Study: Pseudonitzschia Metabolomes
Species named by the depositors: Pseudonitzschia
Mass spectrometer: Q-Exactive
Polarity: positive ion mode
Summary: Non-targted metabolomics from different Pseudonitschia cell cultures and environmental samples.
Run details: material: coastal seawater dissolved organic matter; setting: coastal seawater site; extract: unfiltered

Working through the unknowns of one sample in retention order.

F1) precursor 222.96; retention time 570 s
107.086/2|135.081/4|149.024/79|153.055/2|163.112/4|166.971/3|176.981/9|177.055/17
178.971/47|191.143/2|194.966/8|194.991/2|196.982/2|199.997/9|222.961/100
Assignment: No formula scored well. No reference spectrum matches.

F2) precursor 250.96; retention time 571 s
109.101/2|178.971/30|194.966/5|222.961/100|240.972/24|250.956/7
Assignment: Likely inorganic or metal-containing ion. Estimated probability 0.80.

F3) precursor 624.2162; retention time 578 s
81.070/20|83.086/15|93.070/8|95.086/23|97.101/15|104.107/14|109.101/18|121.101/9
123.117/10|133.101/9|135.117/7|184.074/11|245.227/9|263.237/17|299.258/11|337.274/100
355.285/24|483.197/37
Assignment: Low-mass fragments fit 135.117 C10H15+, 133.101 C10H13+, 123.117 C9H15+, 121.101 C9H13+, 109.101 C8H13+, 104.107 C5H14NO+, 97.101 C7H13+, 95.086 C7H11+, 93.070 C7H9+, 83.086 C6H11+, 81.070 C6H9+. No formula scored well. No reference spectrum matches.

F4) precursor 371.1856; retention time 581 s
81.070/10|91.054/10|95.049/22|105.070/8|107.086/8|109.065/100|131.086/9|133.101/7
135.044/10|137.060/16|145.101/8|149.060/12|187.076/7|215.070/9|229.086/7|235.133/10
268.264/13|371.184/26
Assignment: Low-mass fragments fit 145.101 C11H13+, 133.101 C10H13+, 131.086 C10H11+, 109.065 C7H9O+, 107.086 C8H11+, 105.070 C8H9+, 95.049 C6H7O+, 91.054 C7H7+, 81.070 C6H9+. No formula scored well. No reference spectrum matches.

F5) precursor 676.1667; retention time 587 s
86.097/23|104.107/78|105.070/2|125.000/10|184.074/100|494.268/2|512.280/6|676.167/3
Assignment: Low-mass fragments fit 104.107 C5H14NO+, 86.097 C5H12N+. No formula scored well. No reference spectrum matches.

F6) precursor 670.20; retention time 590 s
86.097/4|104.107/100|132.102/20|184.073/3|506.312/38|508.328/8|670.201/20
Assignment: Low-mass fragments fit 132.102 C6H14NO2+, 104.107 C5H14NO+. No formula scored well. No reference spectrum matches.

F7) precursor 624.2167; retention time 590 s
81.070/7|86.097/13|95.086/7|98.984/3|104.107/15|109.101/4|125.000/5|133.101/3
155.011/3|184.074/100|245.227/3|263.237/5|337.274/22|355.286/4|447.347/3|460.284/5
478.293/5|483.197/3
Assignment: Low-mass fragments fit 104.107 C5H14NO+, 95.086 C7H11+, 86.097 C5H12N+, 81.070 C6H9+. No formula scored well. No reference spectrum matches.

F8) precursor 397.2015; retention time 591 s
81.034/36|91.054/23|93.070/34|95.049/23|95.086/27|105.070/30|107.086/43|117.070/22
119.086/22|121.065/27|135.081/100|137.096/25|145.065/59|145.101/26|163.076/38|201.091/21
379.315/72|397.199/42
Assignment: Low-mass fragments fit 145.101 C11H13+, 137.096 C9H13O+, 135.081 C9H11O+, 121.065 C8H9O+, 119.086 C9H11+, 117.070 C9H9+, 107.086 C8H11+, 105.070 C8H9+, 95.086 C7H11+, 95.049 C6H7O+, 93.070 C7H9+, 91.054 C7H7+, 81.034 C5H5O+. No formula scored well. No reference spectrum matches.

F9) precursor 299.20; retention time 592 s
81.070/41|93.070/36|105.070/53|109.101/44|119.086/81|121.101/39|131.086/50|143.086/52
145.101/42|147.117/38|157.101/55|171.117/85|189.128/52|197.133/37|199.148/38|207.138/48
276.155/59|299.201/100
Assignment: Low-mass fragments fit 171.117 C13H15+, 157.101 C12H13+, 147.117 C11H15+, 145.101 C11H13+, 143.086 C11H11+, 131.086 C10H11+, 121.101 C9H13+, 119.086 C9H11+, 109.101 C8H13+, 105.070 C8H9+, 93.070 C7H9+, 81.070 C6H9+. No formula scored well. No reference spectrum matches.

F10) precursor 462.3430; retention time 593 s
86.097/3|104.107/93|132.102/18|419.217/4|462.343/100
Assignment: Low-mass fragments fit 132.102 C6H14NO2+, 104.107 C5H14NO+. No formula scored well. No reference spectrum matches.

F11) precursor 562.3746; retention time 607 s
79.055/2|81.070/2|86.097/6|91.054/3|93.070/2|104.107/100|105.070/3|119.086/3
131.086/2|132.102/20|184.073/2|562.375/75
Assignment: Low-mass fragments fit 132.102 C6H14NO2+, 104.107 C5H14NO+, 86.097 C5H12N+. No formula scored well. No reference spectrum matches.

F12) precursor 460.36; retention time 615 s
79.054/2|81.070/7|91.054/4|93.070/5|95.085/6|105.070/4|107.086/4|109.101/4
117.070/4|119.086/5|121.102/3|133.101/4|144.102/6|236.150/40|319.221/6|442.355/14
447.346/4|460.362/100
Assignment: Low-mass fragments fit 144.102 C7H14NO2+, 133.101 C10H13+, 119.086 C9H11+, 117.070 C9H9+, 109.101 C8H13+, 107.086 C8H11+, 105.070 C8H9+, 95.085 C7H11+, 93.070 C7H9+, 91.054 C7H7+, 81.070 C6H9+, 79.054 C6H7+. No formula scored well. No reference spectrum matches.

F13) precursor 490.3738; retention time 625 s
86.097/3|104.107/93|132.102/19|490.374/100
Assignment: Low-mass fragments fit 132.102 C6H14NO2+, 104.107 C5H14NO+. No formula scored well. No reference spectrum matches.

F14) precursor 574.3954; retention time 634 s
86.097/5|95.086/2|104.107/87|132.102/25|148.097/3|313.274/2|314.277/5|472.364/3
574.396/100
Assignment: Low-mass fragments fit 132.102 C6H14NO2+, 104.107 C5H14NO+, 86.097 C5H12N+. No formula scored well. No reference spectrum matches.

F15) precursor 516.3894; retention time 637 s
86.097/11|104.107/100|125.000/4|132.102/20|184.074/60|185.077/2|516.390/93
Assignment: Low-mass fragments fit 132.102 C6H14NO2+, 104.107 C5H14NO+, 86.097 C5H12N+. No formula scored well. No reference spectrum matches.
